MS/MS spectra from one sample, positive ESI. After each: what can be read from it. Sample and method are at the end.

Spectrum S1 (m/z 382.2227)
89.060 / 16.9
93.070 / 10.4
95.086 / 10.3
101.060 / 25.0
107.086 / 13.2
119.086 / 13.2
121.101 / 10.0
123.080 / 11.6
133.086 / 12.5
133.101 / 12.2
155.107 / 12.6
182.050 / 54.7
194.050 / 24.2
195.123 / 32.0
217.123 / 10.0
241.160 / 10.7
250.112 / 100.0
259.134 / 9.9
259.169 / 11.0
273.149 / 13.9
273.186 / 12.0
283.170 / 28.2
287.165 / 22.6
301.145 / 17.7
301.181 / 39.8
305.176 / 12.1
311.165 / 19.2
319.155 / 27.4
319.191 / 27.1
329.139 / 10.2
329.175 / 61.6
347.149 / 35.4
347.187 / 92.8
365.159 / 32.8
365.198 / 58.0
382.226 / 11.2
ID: Ion C20H32NO6+, likely [M+NH4]+ of C20H28O6; structure open. Retention time: 7.1 min.
Peak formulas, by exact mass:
382.226 C20H32NO6+ precursor
365.198 C20H29O6+ loss of NH3
347.187 C20H27O5+ loss of H2O + NH3
329.175 C20H25O4+ loss of 2 H2O + NH3
319.191 C19H27O4+ loss of CH5NO2
319.155 C18H23O5+ loss of C2H9NO
311.165 C20H23O3+ loss of H9NO3
305.176 C18H25O4+ loss of C2H7NO2
301.181 C19H25O3+ loss of CH7NO3
301.145 C18H21O4+ loss of C2H11NO2
287.165 C18H23O3+ loss of C2H9NO3
283.170 C19H23O2+ loss of CH9NO4
273.186 C18H25O2+
273.149 C17H21O3+
259.169 C17H23O2+
241.160 C17H21O+
217.123 C14H17O2+
195.123 C8H19O5+
155.107 C9H15O2+
133.101 C10H13+
133.086 C6H13O3+
123.080 C8H11O+
119.086 C9H11+
107.086 C8H11+
101.060 C5H9O2+
95.086 C7H11+
93.070 C7H9+
89.060 C4H9O2+

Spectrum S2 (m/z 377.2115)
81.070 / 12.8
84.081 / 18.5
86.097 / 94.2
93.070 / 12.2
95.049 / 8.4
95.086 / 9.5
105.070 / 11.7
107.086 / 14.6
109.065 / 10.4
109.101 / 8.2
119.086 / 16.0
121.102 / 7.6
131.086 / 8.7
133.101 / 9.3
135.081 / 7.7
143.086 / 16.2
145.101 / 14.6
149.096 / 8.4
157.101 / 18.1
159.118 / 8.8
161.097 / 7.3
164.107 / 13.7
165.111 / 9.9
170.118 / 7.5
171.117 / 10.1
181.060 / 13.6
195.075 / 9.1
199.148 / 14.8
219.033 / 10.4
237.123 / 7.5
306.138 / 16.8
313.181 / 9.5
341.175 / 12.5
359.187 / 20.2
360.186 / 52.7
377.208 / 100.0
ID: Losses from the precursor: NH3 to 360.186. Small ions: 171.117 C13H15+, 170.118 C9H16NO2+, 164.107 C10H14NO+, 159.118 C12H15+, 157.101 C12H13+, 149.096 C10H13O+, 145.101 C11H13+, 143.086 C11H11+, 135.081 C9H11O+, 133.101 C10H13+, 131.086 C10H11+, 119.086 C9H11+, 109.101 C8H13+, 109.065 C7H9O+, 107.086 C8H11+, 105.070 C8H9+, 95.086 C7H11+, 95.049 C6H7O+, 93.070 C7H9+, 86.097 C5H12N+, 84.081 C5H10N+, 81.070 C6H9+. Often a marker: 86.097 (leucine or isoleucine immonium), 84.081 (lysine or pipecolate immonium); isomers are possible. Retention time: 7.1 min.

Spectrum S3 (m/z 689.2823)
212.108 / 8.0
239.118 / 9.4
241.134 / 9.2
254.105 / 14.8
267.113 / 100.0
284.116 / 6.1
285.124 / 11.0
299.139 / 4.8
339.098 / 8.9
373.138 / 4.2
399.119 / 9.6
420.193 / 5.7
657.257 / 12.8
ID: Tentative composition C36H41N4O10+. Retention time: 8.4 min.
Peak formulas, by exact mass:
657.257 C35H37N4O9+ loss of CH4O
420.193 C24H26N3O4+
399.119 C20H19N2O7+
339.098 C18H15N2O5+
299.139 C17H19N2O3+
285.124 C16H17N2O3+
267.113 C16H15N2O2+
254.105 C15H14N2O2+•
241.134 C15H17N2O+
239.118 C15H15N2O+
212.108 C14H14NO+

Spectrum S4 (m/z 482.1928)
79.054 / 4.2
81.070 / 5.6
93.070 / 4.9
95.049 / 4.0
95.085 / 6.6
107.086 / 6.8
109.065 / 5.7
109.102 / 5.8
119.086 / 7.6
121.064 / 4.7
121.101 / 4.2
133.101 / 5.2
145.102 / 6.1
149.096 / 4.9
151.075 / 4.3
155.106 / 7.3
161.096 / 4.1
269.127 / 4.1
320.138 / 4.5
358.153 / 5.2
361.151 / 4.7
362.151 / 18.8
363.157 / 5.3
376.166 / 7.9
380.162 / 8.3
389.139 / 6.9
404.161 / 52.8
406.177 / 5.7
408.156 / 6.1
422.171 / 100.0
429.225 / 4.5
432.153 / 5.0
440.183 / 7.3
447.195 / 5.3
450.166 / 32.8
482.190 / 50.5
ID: Ion C25H28N3O7+, likely [M+H]+ of C25H27N3O7; structure open. Retention time: 8.4 min.
Peak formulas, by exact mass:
482.190 C25H28N3O7+ precursor
450.166 C24H24N3O6+ loss of CH4O
440.183 C23H26N3O6+ loss of C2H2O
422.171 C23H24N3O5+ loss of C2H4O2
408.156 C22H22N3O5+ loss of C3H6O2
406.177 C23H24N3O4+ loss of C2H4O3
404.161 C23H22N3O4+ loss of C2H6O3
389.139 C24H21O5+ loss of CH7N3O2
380.162 C21H22N3O4+
376.166 C22H22N3O3+
362.151 C21H20N3O3+
161.096 C11H13O+
155.106 C9H15O2+
149.096 C10H13O+
145.102 C11H13+
133.101 C10H13+
121.064 C8H9O+
119.086 C9H11+
109.102 C8H13+
109.065 C7H9O+
107.086 C8H11+
95.085 C7H11+
95.049 C6H7O+
93.070 C7H9+
81.070 C6H9+
79.054 C6H7+

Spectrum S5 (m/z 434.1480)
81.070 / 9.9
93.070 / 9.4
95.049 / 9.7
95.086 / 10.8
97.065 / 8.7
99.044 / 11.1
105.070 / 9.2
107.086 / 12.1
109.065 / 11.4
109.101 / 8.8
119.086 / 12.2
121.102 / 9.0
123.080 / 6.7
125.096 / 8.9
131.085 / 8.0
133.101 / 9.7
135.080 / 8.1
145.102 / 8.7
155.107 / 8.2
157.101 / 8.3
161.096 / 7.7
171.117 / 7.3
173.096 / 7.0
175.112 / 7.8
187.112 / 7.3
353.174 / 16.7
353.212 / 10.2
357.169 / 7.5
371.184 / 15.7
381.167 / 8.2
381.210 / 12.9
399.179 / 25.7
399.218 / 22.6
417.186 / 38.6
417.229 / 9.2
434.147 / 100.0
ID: Composition C25H21N3NaO3+; not identified further. Another ion of the same compound would help confirm this. Retention time: 7.8 min.
Peak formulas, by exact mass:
434.147 C25H21N3NaO3+ precursor
187.112 C13H15O+
175.112 C12H15O+
173.096 C12H13O+
171.117 C13H15+
161.096 C11H13O+
157.101 C12H13+
145.102 C11H13+
135.080 C9H11O+
133.101 C10H13+
131.085 C10H11+
125.096 C8H13O+
123.080 C8H11O+
119.086 C9H11+
109.101 C8H13+
109.065 C7H9O+
107.086 C8H11+
105.070 C8H9+
99.044 C5H7O2+
97.065 C6H9O+
95.086 C7H11+
95.049 C6H7O+
93.070 C7H9+
81.070 C6H9+

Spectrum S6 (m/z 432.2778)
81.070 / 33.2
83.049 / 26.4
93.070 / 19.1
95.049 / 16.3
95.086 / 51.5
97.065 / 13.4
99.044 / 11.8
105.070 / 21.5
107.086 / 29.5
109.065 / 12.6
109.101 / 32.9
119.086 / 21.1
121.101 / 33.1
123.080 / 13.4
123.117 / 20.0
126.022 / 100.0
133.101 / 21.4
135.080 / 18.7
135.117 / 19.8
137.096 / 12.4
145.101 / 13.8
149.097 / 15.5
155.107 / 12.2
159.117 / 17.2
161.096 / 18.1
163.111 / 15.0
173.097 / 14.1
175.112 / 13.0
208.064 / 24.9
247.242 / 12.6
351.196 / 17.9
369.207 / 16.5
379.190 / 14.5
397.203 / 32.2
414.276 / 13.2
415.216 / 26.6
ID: Tentative composition C22H42NO5S+. Retention time: 8.1 min.
Peak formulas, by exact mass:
247.242 C18H31+
208.064 C7H14NO4S+
175.112 C12H15O+
173.097 C12H13O+
163.111 C11H15O+
161.096 C11H13O+
159.117 C12H15+
155.107 C9H15O2+
149.097 C10H13O+
145.101 C11H13+
137.096 C9H13O+
135.117 C10H15+
135.080 C9H11O+
133.101 C10H13+
126.022 C2H8NO3S+
123.117 C9H15+
123.080 C8H11O+
119.086 C9H11+
109.101 C8H13+
109.065 C7H9O+
107.086 C8H11+
105.070 C8H9+
99.044 C5H7O2+
97.065 C6H9O+
95.086 C7H11+
95.049 C6H7O+
93.070 C7H9+
83.049 C5H7O+
81.070 C6H9+

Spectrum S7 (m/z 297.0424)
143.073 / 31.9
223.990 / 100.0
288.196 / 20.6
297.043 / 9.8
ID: Tentative formulas, best first: C16H10ClN2O2+ (score 0.36, explains 51%). Retention time: 7.8 min.

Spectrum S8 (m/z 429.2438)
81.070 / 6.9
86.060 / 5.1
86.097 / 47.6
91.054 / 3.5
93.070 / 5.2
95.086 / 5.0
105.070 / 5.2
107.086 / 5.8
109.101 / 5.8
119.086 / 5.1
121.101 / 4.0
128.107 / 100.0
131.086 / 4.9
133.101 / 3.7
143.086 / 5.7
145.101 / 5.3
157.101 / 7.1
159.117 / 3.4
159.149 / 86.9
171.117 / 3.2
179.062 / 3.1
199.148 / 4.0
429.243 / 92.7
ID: Small ions: 159.149 C8H19N2O+, 157.101 C12H13+, 145.101 C11H13+, 143.086 C11H11+, 128.107 C7H14NO+, 119.086 C9H11+, 109.101 C8H13+, 107.086 C8H11+, 105.070 C8H9+, 93.070 C7H9+, 86.097 C5H12N+, 86.060 C4H8NO+, 81.070 C6H9+. Often a marker: 86.097 (leucine or isoleucine immonium); isomers are possible. Tentative formulas, best first: C17H37N2O10+ (score 0.20, explains 100%). Retention time: 9.0 min.

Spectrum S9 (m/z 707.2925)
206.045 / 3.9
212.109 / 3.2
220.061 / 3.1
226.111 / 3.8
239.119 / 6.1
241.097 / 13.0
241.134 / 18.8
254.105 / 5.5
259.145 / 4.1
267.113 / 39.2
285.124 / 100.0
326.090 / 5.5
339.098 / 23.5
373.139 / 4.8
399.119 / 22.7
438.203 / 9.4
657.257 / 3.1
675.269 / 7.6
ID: Tentative composition C36H43N4O11+. Retention time: 7.4 min.
Peak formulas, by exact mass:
675.269 C35H39N4O10+ loss of CH4O
438.203 C24H28N3O5+
399.119 C20H19N2O7+
373.139 C19H21N2O6+
339.098 C18H15N2O5+
285.124 C16H17N2O3+
267.113 C16H15N2O2+
259.145 C15H19N2O2+
241.134 C15H17N2O+
241.097 C14H13N2O2+
239.119 C15H15N2O+

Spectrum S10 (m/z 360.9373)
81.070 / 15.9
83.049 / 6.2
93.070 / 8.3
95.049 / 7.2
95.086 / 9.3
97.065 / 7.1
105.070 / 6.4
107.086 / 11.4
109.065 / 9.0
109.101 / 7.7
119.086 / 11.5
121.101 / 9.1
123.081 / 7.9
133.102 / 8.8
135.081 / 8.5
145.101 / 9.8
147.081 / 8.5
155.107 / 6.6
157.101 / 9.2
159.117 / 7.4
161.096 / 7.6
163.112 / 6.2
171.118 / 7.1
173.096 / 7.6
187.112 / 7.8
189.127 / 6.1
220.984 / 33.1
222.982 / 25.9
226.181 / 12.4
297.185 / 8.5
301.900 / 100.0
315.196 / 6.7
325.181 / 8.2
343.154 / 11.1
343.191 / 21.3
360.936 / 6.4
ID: Small ions: 159.117 C12H15+, 157.101 C12H13+, 155.107 C9H15O2+, 145.101 C11H13+, 135.081 C9H11O+, 133.102 C10H13+, 123.081 C8H11O+, 119.086 C9H11+, 109.101 C8H13+, 109.065 C7H9O+, 107.086 C8H11+, 105.070 C8H9+, 97.065 C6H9O+, 95.086 C7H11+, 95.049 C6H7O+, 93.070 C7H9+, 83.049 C5H7O+, 81.070 C6H9+. Retention time: 8.1 min.

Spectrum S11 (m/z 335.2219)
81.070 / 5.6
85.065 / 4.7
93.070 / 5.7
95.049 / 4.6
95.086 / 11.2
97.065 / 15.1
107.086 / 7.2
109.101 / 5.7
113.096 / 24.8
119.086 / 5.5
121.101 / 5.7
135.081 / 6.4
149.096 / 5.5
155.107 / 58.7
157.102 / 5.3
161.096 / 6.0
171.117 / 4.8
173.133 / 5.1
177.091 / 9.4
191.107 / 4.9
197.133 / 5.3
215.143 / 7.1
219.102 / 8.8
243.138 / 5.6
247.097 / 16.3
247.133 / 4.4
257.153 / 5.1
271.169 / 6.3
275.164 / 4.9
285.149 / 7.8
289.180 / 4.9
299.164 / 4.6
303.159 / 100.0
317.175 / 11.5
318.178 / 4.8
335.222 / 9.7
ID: Composition C20H31O4+; not identified further. Retention time: 8.3 min.

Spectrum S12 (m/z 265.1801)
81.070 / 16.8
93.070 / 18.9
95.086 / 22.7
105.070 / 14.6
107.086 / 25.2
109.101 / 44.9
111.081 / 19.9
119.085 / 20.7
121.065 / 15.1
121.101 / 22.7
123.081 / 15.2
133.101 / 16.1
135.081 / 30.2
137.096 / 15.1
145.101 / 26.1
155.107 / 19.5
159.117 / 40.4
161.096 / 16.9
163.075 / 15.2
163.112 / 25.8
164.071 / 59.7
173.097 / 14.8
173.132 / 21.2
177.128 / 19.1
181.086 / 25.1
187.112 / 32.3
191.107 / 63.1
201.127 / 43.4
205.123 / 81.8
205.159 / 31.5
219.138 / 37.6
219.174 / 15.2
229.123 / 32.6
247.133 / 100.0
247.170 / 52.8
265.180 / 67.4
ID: Composition C16H25O3+; not identified further. Retention time: 7.5 min.
Peak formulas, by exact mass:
265.180 C16H25O3+ precursor
247.170 C16H23O2+ loss of H2O
219.174 C15H23O+ loss of CH2O2
219.138 C14H19O2+ loss of C2H6O
205.159 C14H21O+ loss of C2H4O2
205.123 C13H17O2+ loss of C3H8O
201.127 C14H17O+ loss of C2H8O2
191.107 C12H15O2+ loss of C4H10O
187.112 C13H15O+ loss of C3H10O2
181.086 C10H13O3+ loss of C6H12
177.128 C12H17O+ loss of C4H8O2
173.132 C13H17+ loss of C3H8O3
163.112 C11H15O+
163.075 C10H11O2+
161.096 C11H13O+
159.117 C12H15+
155.107 C9H15O2+
145.101 C11H13+
137.096 C9H13O+
135.081 C9H11O+
133.101 C10H13+
123.081 C8H11O+
121.065 C8H9O+
119.085 C9H11+
111.081 C7H11O+
109.101 C8H13+
107.086 C8H11+
105.070 C8H9+
95.086 C7H11+
93.070 C7H9+
81.070 C6H9+

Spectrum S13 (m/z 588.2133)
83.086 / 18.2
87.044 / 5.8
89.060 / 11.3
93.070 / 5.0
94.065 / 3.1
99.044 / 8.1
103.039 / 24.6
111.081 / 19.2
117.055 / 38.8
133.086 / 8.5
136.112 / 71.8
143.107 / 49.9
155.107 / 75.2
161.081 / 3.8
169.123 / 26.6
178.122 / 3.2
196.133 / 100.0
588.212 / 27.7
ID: Tentative formulas, best first: C22H38NO17+ (score 0.90, explains 100%). Under C22H38NO17+: fragment formulas: 196.133 C11H18NO2+, 169.123 C10H17O2+, 155.107 C9H15O2+, 143.107 C8H15O2+, 136.112 C9H14N+, 133.086 C6H13O3+, 117.055 C5H9O3+, 111.081 C7H11O+, 103.039 C4H7O3+, 99.044 C5H7O2+, 93.070 C7H9+, 89.060 C4H9O2+, 87.044 C4H7O2+, 83.086 C6H11+. Retention time: 7.3 min.

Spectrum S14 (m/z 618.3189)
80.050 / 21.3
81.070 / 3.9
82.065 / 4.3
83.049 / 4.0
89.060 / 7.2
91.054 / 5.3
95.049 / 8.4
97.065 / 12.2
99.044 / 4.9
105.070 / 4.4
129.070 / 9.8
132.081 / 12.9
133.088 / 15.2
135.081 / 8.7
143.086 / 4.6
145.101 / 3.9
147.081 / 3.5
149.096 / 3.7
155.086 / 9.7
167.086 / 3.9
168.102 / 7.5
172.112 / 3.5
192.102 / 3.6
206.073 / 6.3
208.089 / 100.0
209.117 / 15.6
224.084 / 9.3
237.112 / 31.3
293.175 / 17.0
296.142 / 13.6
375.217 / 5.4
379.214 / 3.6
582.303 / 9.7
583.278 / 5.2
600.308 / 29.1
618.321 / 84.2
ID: Losses from the precursor: H2O to 600.308. Tentative formulas, best first: C33H49NO8P+ (score 0.62, explains 96%); C35H44N3O7+ (score 0.21, explains 96%); C26H54NO11P2+ (score 0.12, explains 100%). Top candidate: [M+H]+ of C33H48NO8P. Under C33H49NO8P+: peaks explained: 600.308 C33H47NO7P+, 375.217 C22H31O5+, 296.142 C15H23NO3P+, 293.175 C17H25O4+, 237.112 C13H17O4+, 209.117 C12H17O3+, 168.102 C9H14NO2+, 155.086 C12H11+, 143.086 C11H11+, 135.081 C9H11O+, 132.081 C9H10N+, 129.070 C10H9+, 105.070 C8H9+, 99.044 C5H7O2+, 97.065 C6H9O+, 95.049 C6H7O+, 91.054 C7H7+, 82.065 C5H8N+, 80.050 C5H6N+. Retention time: 8.7 min.

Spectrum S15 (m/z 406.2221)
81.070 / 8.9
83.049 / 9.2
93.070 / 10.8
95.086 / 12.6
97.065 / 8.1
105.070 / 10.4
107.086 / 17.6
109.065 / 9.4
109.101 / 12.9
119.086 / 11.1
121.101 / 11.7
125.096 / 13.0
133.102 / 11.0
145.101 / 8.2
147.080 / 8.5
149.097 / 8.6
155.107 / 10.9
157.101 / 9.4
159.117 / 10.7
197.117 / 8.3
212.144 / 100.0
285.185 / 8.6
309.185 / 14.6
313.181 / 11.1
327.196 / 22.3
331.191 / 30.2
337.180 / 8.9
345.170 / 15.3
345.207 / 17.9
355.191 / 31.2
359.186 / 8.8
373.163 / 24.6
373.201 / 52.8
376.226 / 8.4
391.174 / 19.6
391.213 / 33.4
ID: Tentative composition C22H32NO6+. This scan alone may not settle the call. Retention time: 8.0 min.
Peak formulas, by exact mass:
359.186 C21H27O5+ loss of CH5NO
345.207 C21H29O4+ loss of CH3NO2
345.170 C20H25O5+ loss of C2H7NO
331.191 C20H27O4+ loss of C2H5NO2
327.196 C21H27O3+ loss of CH5NO3
313.181 C20H25O3+ loss of C2H7NO3
309.185 C21H25O2+ loss of CH7NO4
285.185 C19H25O2+
212.144 C15H18N+
197.117 C11H17O3+
159.117 C12H15+
157.101 C12H13+
155.107 C9H15O2+
149.097 C10H13O+
147.080 C10H11O+
145.101 C11H13+
133.102 C10H13+
125.096 C8H13O+
119.086 C9H11+
109.101 C8H13+
109.065 C7H9O+
107.086 C8H11+
105.070 C8H9+
97.065 C6H9O+
95.086 C7H11+
93.070 C7H9+
83.049 C5H7O+
81.070 C6H9+

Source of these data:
Source given for the study: Ocean Environmental Samples
Instrument: Q Exactive
Method: Q Exactive
Project: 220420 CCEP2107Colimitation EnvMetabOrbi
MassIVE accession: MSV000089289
